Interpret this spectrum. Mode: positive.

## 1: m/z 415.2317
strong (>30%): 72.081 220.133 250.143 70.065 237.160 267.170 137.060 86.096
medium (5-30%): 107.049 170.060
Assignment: C22H31N4O4+; most likely C22H30N4O4 as [M+H]+. No structure assigned. This scan alone may not settle the call. (p = 0.81). Elutes at 2.8 min.
Assigned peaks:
- 70.065 = C4H8N+
- 72.081 = C4H10N+
- 86.096 = C5H12N+
- 107.049 = C7H7O+
- 137.060 = C8H9O2+
- 170.060 = C11H8NO+
- 220.133 = C13H18NO2+
- 237.160 = C13H21N2O2+
- 250.143 = C14H20NO3+
- 267.170 = C14H23N2O3+

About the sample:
Organism or sample type: Mus musculus
Mass spectrometer: Q-Exactive
Preparation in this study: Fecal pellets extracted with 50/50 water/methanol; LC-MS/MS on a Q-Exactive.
Time: collection 11
Cage: 3
Setting: On counter
Dose: 8 weeks
Treatment: room air control
Medium: high-fat diet
Material: feces
Genotype: LDLR knockout
Extract: 50/50 water/methanol
Latitude and longitude as deposited: 32.84 N, 117.26 W
Title: Mouse Fecal Metabolites
